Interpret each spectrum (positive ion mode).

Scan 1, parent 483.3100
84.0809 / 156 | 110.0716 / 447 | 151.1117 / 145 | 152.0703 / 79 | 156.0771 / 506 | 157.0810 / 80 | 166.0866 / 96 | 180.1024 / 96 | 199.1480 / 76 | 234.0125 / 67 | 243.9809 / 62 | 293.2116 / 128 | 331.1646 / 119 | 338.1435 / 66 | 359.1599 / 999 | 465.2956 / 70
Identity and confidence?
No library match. No confident formula. Fragments with one fitting formula: 166.0866 C9H12NO2+, 156.0771 C6H10N3O2+, 152.0703 C8H10NO2+, 151.1117 C10H15O+, 110.0716 C5H8N3+, 84.0809 C5H10N+. Possible markers: 110.0716 (histidine immonium), 84.0809 (lysine or pipecolate immonium). Observed at 4.2 min.

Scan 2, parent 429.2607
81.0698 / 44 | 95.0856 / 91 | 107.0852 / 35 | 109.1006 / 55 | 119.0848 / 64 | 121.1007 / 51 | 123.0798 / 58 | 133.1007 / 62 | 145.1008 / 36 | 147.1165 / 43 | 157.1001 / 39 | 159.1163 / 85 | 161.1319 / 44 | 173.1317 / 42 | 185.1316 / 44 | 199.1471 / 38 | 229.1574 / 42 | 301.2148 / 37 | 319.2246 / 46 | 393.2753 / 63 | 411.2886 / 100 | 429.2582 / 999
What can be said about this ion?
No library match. No confident formula. Fragments with one fitting formula: 161.1319 C12H17+, 159.1163 C12H15+, 147.1165 C11H15+, 145.1008 C11H13+, 133.1007 C10H13+, 121.1007 C9H13+, 109.1006 C8H13+, 107.0852 C8H11+, 95.0856 C7H11+, 81.0698 C6H9+. Observed at 4.2 min.

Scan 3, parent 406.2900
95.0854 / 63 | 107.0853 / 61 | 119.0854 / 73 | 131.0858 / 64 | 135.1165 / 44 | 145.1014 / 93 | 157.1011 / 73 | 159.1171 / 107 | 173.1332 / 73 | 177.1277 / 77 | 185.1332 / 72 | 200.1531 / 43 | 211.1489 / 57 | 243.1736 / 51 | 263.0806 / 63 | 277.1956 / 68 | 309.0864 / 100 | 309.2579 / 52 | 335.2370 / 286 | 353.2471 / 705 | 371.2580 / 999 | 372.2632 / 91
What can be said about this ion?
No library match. No confident formula. Fragments with one fitting formula: 159.1171 C12H15+, 157.1011 C12H13+, 145.1014 C11H13+, 131.0858 C10H11+, 119.0854 C9H11+, 107.0853 C8H11+, 95.0854 C7H11+. Observed at 4.2 min.

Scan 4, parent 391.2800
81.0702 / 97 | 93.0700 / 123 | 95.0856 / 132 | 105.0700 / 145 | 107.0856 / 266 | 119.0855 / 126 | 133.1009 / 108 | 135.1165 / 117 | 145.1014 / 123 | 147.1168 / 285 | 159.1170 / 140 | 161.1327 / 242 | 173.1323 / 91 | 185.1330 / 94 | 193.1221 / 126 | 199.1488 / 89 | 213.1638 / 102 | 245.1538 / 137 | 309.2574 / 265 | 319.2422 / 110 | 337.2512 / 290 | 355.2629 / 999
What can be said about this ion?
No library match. No confident formula. Fragments with one fitting formula: 173.1323 C13H17+, 161.1327 C12H17+, 159.1170 C12H15+, 147.1168 C11H15+, 145.1014 C11H13+, 135.1165 C10H15+, 133.1009 C10H13+, 119.0855 C9H11+, 107.0856 C8H11+, 105.0700 C8H9+, 95.0856 C7H11+, 93.0700 C7H9+, 81.0702 C6H9+. Observed at 4.3 min.

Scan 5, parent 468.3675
70.0654 / 150 | 81.0702 / 131 <C6H9+> | 84.0809 / 112 | 95.0856 / 131 <C7H11+> | 109.1011 / 133 <C8H13+> | 145.1016 / 88 <C11H13+> | 147.1166 / 153 <C11H15+> | 185.1342 / 72 | 187.1470 / 122 | 199.1480 / 91 <C15H19+> | 228.0486 / 83 | 253.1955 / 112 <C19H25+> | 271.2076 / 118 | 274.0520 / 91 | 299.7581 / 77 | 303.0498 / 160 | 325.0995 / 288 | 379.2997 / 312 <C27H39O+ (H11NO4 lost)> | 397.3116 / 999 <C27H41O2+ (H9NO3 lost)> | 398.3155 / 80 | 415.3188 / 658 | 457.9203 / 86
What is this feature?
C27H50NO5+; most likely C27H46O5 as [M+NH4]+. No structure assigned. Likely class: Steroids and steroid derivatives. Estimated probability 0.81. Observed at 4.3 min.
Structure candidates for C27H46O5 [M+NH4]+, most likely first: CCC1C(O)C2C(CC(O)C3(C)C(C(C)CC(C)C(=O)O)CCC23)C2(C)CCC(O)CC12 6% | CCCC1C(O)C2C(CC(O)C3(C)C(C(C)CCC(=O)O)CCC23)C2(C)CCC(O)CC12 4% | other 90%

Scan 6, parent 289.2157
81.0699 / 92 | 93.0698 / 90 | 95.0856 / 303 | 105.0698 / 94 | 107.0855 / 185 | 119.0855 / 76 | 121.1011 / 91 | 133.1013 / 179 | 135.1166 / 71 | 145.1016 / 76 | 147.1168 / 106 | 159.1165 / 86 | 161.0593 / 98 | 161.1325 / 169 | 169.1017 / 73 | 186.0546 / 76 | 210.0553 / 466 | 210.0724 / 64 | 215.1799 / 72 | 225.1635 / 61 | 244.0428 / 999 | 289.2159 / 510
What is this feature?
The ion is C19H29O2+. Observed at 4.3 min.

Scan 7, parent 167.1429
55.0547 / 95 <C4H7+ (C7H12O lost)> | 56.9651 / 44 | 67.0546 / 86 <C5H7+ (C6H12O lost)> | 69.0701 / 287 <C5H9+ (C6H10O lost)> | 71.0494 / 42 <C4H7O+ (C7H12 lost)> | 79.0545 / 65 <C6H7+ (C5H12O lost)> | 81.0701 / 178 <C6H9+ (C5H10O lost)> | 83.0856 / 316 <C6H11+ (C5H8O lost)> | 84.9598 / 660 | 85.0650 / 76 <C5H9O+ (C6H10 lost)> | 93.0699 / 319 <C7H9+ (C4H10O lost)> | 95.0854 / 245 <C7H11+ (C4H8O lost)> | 97.0650 / 96 <C6H9O+ (C5H10 lost)> | 97.1012 / 89 <C7H13+ (C4H6O lost)> | 102.9703 / 129 | 107.0855 / 353 <C8H11+ (C3H8O lost)> | 109.1013 / 184 <C8H13+ (C3H6O lost)> | 111.0805 / 156 <C7H11O+ (C4H8 lost)> | 121.1010 / 202 <C9H13+ (C2H6O lost)> | 123.1168 / 95 <C9H15+ (C2H4O lost)> | 149.1326 / 541 <C11H17+ (H2O lost)> | 167.1431 / 999 <C11H19O+ precursor>
Annotation?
The ion is C11H19O+. Estimated probability 1.00. Observed at 4.4 min.

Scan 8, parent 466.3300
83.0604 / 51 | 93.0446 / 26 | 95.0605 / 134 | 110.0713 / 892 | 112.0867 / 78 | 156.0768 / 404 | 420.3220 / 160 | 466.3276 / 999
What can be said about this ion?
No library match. No confident formula. Fragments with one fitting formula: 156.0768 C6H10N3O2+, 112.0867 C5H10N3+, 110.0713 C5H8N3+, 95.0605 C5H7N2+, 83.0604 C4H7N2+. Possible markers: 110.0713 (histidine immonium). Observed at 4.5 min.

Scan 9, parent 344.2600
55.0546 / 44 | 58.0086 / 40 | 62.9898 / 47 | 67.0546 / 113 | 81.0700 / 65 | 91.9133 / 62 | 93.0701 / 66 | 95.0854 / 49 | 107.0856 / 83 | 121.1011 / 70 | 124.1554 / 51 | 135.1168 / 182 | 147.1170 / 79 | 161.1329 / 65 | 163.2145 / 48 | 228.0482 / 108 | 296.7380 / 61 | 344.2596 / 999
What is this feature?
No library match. No confident formula. Fragments with one fitting formula: 161.1329 C12H17+, 147.1170 C11H15+, 135.1168 C10H15+, 121.1011 C9H13+, 107.0856 C8H11+, 95.0854 C7H11+, 93.0701 C7H9+, 81.0700 C6H9+, 67.0546 C5H7+, 55.0546 C4H7+. Observed at 4.6 min.

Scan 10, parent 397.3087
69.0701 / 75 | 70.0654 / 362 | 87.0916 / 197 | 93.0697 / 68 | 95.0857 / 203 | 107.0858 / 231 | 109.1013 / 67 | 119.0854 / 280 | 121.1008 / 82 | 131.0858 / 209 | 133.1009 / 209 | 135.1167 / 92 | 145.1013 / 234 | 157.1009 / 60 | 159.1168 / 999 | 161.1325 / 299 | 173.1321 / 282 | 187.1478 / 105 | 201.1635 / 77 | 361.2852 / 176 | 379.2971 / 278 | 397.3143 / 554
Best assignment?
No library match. No confident formula. Fragments with one fitting formula: 173.1321 C13H17+, 161.1325 C12H17+, 159.1168 C12H15+, 157.1009 C12H13+, 145.1013 C11H13+, 135.1167 C10H15+, 133.1009 C10H13+, 131.0858 C10H11+, 121.1008 C9H13+, 119.0854 C9H11+, 109.1013 C8H13+, 107.0858 C8H11+, 95.0857 C7H11+, 93.0697 C7H9+, 87.0916 C4H11N2+, 70.0654 C4H8N+, 69.0701 C5H9+. Possible markers: 70.0654 (proline immonium). Observed at 4.8 min.

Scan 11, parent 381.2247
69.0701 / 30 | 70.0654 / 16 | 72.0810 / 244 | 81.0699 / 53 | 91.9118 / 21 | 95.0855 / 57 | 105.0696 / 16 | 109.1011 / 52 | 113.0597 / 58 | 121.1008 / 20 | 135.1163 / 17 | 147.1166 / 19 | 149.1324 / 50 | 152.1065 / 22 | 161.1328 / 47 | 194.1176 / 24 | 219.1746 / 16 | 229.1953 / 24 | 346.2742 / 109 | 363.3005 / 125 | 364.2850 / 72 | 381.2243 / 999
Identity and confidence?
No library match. No confident formula. Fragments with one fitting formula: 161.1328 C12H17+, 149.1324 C11H17+, 147.1166 C11H15+, 135.1163 C10H15+, 121.1008 C9H13+, 113.0597 C6H9O2+, 109.1011 C8H13+, 105.0696 C8H9+, 95.0855 C7H11+, 81.0699 C6H9+, 72.0810 C4H10N+, 70.0654 C4H8N+, 69.0701 C5H9+. Observed at 4.8 min.

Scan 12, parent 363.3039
69.0703 / 62 <C5H9+> | 83.0859 / 48 <C6H11+> | 91.9128 / 56 | 95.0856 / 197 <C7H11+> | 107.0850 / 59 <C8H11+> | 109.1011 / 58 <C8H13+> | 143.0849 / 60 <C11H11+> | 145.1011 / 93 <C11H13+> | 159.1163 / 54 <C12H15+> | 163.1481 / 47 <C12H19+> | 171.1171 / 102 <C13H15+ (C14H24 lost)> | 173.1317 / 58 <C13H17+ (C14H22 lost)> | 185.1323 / 70 <C14H17+ (C13H22 lost)> | 197.1334 / 68 <C15H17+ (C12H22 lost)> | 199.1476 / 49 <C15H19+ (C12H20 lost)> | 208.9147 / 48 | 237.1635 / 77 <C18H21+ (C9H18 lost)> | 251.1794 / 175 <C19H23+ (C8H16 lost)> | 255.2110 / 52 <C19H27+ (C8H12 lost)> | 281.2271 / 189 <C21H29+ (C6H10 lost)> | 307.2427 / 49 <C23H31+ (C4H8 lost)> | 363.3039 / 999 <C27H39+ precursor>
Identity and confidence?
Tentative composition C27H39+. Estimated probability 0.58. Observed at 4.9 min.

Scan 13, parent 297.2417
67.0546 / 419 <C5H7+> | 69.0702 / 246 <C5H9+> | 79.0543 / 170 <C6H7+> | 81.0700 / 736 <C6H9+> | 83.0857 / 125 <C6H11+> | 93.0700 / 223 <C7H9+> | 95.0856 / 740 <C7H11+> | 97.1013 / 138 <C7H13+> | 107.0853 / 263 <C8H11+ (C10H22O3 lost)> | 109.1012 / 524 <C8H13+ (C10H20O3 lost)> | 121.1011 / 268 <C9H13+ (C9H20O3 lost)> | 123.1169 / 316 <C9H15+ (C9H18O3 lost)> | 133.1012 / 117 <C10H13+ (C8H20O3 lost)> | 135.1169 / 268 <C10H15+ (C8H18O3 lost)> | 137.1323 / 168 <C10H17+ (C8H16O3 lost)> | 145.1010 / 113 <C11H13+ (C7H20O3 lost)> | 147.1171 / 121 <C11H15+ (C7H18O3 lost)> | 149.1323 / 106 <C11H17+ (C7H16O3 lost)> | 161.1329 / 104 <C12H17+ (C6H16O3 lost)> | 173.1324 / 102 | 261.2215 / 407 <C18H29O+ (2 H2O lost)> | 279.2317 / 999 <C18H31O2+ (H2O lost)>
Identity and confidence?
A weak lead: FA 18:1;O2, C18H34O4, [M+H-H2O]+. Estimated probability 0.55. Observed at 5.0 min.

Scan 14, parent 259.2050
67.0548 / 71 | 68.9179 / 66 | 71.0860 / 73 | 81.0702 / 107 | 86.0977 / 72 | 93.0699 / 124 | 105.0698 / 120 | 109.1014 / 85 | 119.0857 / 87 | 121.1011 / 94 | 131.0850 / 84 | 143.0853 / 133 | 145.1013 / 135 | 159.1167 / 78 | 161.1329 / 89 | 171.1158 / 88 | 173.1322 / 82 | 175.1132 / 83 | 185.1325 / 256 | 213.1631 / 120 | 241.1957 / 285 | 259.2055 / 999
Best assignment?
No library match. No confident formula. Mass differences fit H2O to 241.1957, C2H6O to 213.1631. Fragments with one fitting formula: 173.1322 C13H17+, 161.1329 C12H17+, 159.1167 C12H15+, 145.1013 C11H13+, 143.0853 C11H11+, 131.0850 C10H11+, 121.1011 C9H13+, 119.0857 C9H11+, 109.1014 C8H13+, 105.0698 C8H9+, 93.0699 C7H9+, 81.0702 C6H9+, 71.0860 C5H11+, 67.0548 C5H7+. Observed at 5.1 min.

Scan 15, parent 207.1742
81.0700 / 325 <C6H9+ (C8H14O lost)> | 83.0859 / 72 <C6H11+ (C8H12O lost)> | 84.9599 / 107 | 91.0542 / 113 <C7H7+ (C7H16O lost)> | 93.0700 / 208 <C7H9+ (C7H14O lost)> | 95.0856 / 356 <C7H11+ (C7H12O lost)> | 105.0699 / 283 <C8H9+ (C6H14O lost)> | 107.0856 / 244 <C8H11+ (C6H12O lost)> | 109.1011 / 298 <C8H13+ (C6H10O lost)> | 115.9639 / 84 | 119.0852 / 360 <C9H11+ (C5H12O lost)> | 121.1010 / 104 <C9H13+ (C5H10O lost)> | 123.1163 / 105 <C9H15+ (C5H8O lost)> | 133.1011 / 561 <C10H13+ (C4H10O lost)> | 147.1167 / 370 <C11H15+ (C3H8O lost)> | 149.0594 / 75 | 149.1324 / 264 <C11H17+ (C3H6O lost)> | 161.1323 / 297 <C12H17+ (C2H6O lost)> | 162.0549 / 913 | 163.1481 / 105 <C12H19+ (C2H4O lost)> | 189.1640 / 836 <C14H21+ (H2O lost)> | 207.1742 / 999 <C14H23O+ precursor>
What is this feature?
The ion is C14H23O+. Estimated probability 1.00. Observed at 5.2 min.

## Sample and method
Species: Mus musculus
MS platform: Q Exactive
Preparation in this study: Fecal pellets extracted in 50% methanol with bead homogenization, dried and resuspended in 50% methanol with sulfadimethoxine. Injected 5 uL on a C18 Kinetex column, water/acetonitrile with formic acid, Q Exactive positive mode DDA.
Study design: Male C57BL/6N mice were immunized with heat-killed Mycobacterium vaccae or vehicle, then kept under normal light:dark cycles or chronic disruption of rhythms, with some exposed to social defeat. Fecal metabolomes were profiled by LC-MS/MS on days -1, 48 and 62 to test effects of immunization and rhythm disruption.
Latitude and longitude as deposited: 40.10 N, 107.25 W
Social defeat: SD
Setting: chronic disruption of rhythms
Strain: C57BL/6N
Method: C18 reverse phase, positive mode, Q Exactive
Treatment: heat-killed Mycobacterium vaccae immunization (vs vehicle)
Material: feces
Time: day 48
Dataset: ONR Primary - Stool
Accession: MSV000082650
